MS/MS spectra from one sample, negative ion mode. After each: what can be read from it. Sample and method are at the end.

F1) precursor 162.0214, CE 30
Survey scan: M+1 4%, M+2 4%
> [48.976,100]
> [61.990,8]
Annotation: Tentative composition C5H8NO3S-. This scan alone may not settle the call. (p = 0.77). It comes off at 5.3 min.
Peaks:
  48.976 HOS- (loss of C5H7NO2)
Structure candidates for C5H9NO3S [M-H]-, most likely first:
  2-(methoxymethylideneamino)-3-sulfanylpropanoic acid, COC=NC(CS)C(=O)O (10%)
  3-acetyloxy-2-aminopropanethioic S-acid, CC(=O)OCC(N)C(=O)S (4%)
  other (86%)

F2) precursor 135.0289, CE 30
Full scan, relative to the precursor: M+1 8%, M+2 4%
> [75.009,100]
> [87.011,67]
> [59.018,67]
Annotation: The ion is C4H7O5-. Some main peaks are unassigned, so the spectrum may be mixed. It comes off at 5.3 min.

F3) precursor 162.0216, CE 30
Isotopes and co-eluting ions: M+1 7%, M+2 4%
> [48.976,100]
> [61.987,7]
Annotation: Tentative composition C5H8NO3S-. This scan alone may not settle the call. (p = 0.77). It comes off at 5.3 min.
Peaks:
  48.976 HOS- (loss of C5H7NO2)
Structure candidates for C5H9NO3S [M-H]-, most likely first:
  2-(methoxymethylideneamino)-3-sulfanylpropanoic acid, COC=NC(CS)C(=O)O (10%)
  3-acetyloxy-2-aminopropanethioic S-acid, CC(=O)OCC(N)C(=O)S (4%)
  other (86%)

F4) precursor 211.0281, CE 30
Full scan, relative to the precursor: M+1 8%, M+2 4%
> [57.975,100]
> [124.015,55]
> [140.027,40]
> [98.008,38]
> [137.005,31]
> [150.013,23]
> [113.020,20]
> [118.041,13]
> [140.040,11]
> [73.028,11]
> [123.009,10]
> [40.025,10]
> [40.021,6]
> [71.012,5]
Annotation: Likely formula C7H8N4O2S ([M-H]-, ion C7H7N4O2S-). This scan alone may not settle the call. (p = 0.80). It comes off at 5.3 min.
Peaks:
  57.975 CNS- (loss of C6H7N3O2)
  73.028 C3H5O2- (loss of C4H2N4S)
  98.008 C4H4NS- (loss of C3H3N3O2)
  113.020 C4H5N2S- (loss of C3H2N2O2)
  118.041 C6H4N3- (loss of CH3NO2S)
  124.015 C4H2N3O2- (loss of C3H5NS)
  140.027 C5H6N3S- (loss of C2HNO2)
  150.013 C6H4N3S- (loss of CH3NO2)

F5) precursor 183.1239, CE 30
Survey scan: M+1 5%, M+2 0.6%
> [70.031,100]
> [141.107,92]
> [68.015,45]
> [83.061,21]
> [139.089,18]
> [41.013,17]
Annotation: Tentative composition C8H15N4O-. (p = 0.61). It comes off at 5.4 min.
Peaks:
  68.015 C3H2NO- (loss of C5H13N3)
  70.031 C3H4NO- (loss of C5H11N3)
  83.061 C4H7N2- (loss of C4H8N2O)
  139.089 C7H11N2O- (loss of CH4N2)
Structure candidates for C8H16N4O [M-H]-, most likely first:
  N-[4-(diaminomethylideneamino)butyl]prop-2-enamide, C=CC(=O)NCCCCNC(=N)N (in silico) (15%)
  other (85%)

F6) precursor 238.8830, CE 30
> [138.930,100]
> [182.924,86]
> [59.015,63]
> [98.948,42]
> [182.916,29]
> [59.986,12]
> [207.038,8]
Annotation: Likely inorganic or metal-containing ion. (p = 0.80) The spectrum may be mixed. It comes off at 5.4 min.

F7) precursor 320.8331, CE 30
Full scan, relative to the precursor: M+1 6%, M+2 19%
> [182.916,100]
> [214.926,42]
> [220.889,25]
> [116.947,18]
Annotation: Likely inorganic or metal-containing ion. (p = 0.80). It comes off at 5.4 min.

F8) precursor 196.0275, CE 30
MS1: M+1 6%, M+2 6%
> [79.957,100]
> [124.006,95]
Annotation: [M-H]- of C5H11NO5S, probably Tauropine, CC(NCCS(=O)(=O)O)C(=O)O. (p = 0.78). It comes off at 5.4 min.
Peaks:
  124.006 C2H6NO3S- taurine
Structure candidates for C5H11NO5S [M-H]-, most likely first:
  Tauropine, CC(NCCS(=O)(=O)O)C(=O)O (78%)
  other (22%)

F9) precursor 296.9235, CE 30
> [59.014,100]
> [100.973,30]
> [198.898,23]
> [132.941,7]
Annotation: Likely inorganic or metal-containing ion. This scan alone may not settle the call. (p = 0.74). It comes off at 5.4 min.

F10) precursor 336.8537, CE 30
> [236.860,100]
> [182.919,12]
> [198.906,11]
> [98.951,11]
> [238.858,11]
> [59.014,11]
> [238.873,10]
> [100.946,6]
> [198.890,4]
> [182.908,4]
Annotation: Likely inorganic or metal-containing ion. This scan alone may not settle the call. (p = 0.66). It comes off at 5.4 min.

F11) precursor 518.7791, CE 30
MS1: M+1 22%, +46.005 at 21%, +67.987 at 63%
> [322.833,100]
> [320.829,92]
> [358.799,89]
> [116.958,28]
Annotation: Likely inorganic or metal-containing ion. This scan alone may not settle the call. (p = 0.78). It comes off at 5.4 min.

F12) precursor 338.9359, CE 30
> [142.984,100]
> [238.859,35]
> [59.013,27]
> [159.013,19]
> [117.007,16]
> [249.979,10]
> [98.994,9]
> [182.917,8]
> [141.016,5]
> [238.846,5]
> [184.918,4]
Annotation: Likely inorganic or metal-containing ion. (p = 0.80) The spectrum may be mixed. It comes off at 5.4 min.

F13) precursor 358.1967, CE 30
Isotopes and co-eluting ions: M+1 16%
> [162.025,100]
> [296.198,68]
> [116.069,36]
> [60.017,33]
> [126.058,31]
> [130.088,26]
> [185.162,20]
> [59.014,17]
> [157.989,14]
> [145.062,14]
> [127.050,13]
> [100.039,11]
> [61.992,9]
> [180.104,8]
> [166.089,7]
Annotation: The ion is C16H28N3O6-. This scan alone may not settle the call. Some main peaks are unassigned, so the spectrum may be mixed. It comes off at 5.4 min.

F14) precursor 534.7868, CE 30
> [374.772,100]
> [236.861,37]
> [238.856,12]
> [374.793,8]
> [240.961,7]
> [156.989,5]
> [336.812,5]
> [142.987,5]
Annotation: Likely inorganic or metal-containing ion. (p = 0.80). It comes off at 5.4 min.

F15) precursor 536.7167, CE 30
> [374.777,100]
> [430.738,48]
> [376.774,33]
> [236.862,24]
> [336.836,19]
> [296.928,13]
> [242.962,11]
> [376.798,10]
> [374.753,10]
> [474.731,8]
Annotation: Likely inorganic or metal-containing ion. (p = 0.80). It comes off at 5.4 min.

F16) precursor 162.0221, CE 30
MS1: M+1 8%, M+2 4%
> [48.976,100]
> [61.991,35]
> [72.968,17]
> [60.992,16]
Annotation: Tentative composition C5H8NO3S-. This scan alone may not settle the call. (p = 0.77). It comes off at 5.4 min.
Peaks:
  48.976 HOS- (loss of C5H7NO2)
  60.992 CHO3- (loss of C4H7NS)
Structure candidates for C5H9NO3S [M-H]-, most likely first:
  2-(methoxymethylideneamino)-3-sulfanylpropanoic acid, COC=NC(CS)C(=O)O (10%)
  3-acetyloxy-2-aminopropanethioic S-acid, CC(=O)OCC(N)C(=O)S (4%)
  other (86%)

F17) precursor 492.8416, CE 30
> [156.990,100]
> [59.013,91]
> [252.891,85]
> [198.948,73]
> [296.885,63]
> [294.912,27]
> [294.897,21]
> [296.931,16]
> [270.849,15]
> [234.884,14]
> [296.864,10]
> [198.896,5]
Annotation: Likely inorganic or metal-containing ion. (p = 0.80). It comes off at 5.4 min.

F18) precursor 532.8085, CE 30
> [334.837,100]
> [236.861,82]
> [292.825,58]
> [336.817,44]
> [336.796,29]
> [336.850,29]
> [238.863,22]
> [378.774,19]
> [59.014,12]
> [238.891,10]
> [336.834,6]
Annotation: Likely inorganic or metal-containing ion. (p = 0.80). It comes off at 5.4 min.

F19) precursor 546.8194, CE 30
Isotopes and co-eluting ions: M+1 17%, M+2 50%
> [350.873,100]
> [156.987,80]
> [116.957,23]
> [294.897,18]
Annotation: Likely inorganic or metal-containing ion. This scan alone may not settle the call. (p = 0.78). It comes off at 5.4 min.

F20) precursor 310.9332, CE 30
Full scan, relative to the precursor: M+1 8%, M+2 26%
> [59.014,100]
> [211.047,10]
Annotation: Reads as salt cluster ion (C4H10O9PK2-). This scan alone may not settle the call. (p = 0.94). It comes off at 5.4 min.

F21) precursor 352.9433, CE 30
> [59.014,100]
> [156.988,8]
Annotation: Reads as salt cluster ion (C6H12O10PK2-). (p = 0.96) The spectrum may be mixed. It comes off at 5.4 min.

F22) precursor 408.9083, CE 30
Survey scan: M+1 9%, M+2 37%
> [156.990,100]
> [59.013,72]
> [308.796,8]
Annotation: Reads as salt cluster ion (C5H8O14SNa2K-). This scan alone may not settle the call. (p = 0.79). It comes off at 5.4 min.

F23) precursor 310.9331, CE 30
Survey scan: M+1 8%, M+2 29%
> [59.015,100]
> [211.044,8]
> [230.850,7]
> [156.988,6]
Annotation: Reads as salt cluster ion (C4H10O9PK2-). This scan alone may not settle the call. (p = 0.94). It comes off at 5.4 min.

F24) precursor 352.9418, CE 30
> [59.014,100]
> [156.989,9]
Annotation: Reads as salt cluster ion (C6H12O10PK2-). (p = 0.96) The spectrum may be mixed. It comes off at 5.4 min.

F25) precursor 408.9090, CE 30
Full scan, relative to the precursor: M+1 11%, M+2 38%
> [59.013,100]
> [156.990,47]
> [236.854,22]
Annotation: Reads as salt cluster ion (C5H8O14SNa2K-). This scan alone may not settle the call. (p = 0.79). It comes off at 5.4 min.

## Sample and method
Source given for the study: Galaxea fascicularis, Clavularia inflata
MS platform: ABI Sciex 6600 TripleTOF
Study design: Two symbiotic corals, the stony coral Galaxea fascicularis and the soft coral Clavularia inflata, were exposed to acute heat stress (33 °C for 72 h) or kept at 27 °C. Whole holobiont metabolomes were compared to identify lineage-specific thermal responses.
Material: whole coral holobiont
Treatment: heat stress (33 °C)
Method: HILIC, negative mode
Time: 72 h
Study: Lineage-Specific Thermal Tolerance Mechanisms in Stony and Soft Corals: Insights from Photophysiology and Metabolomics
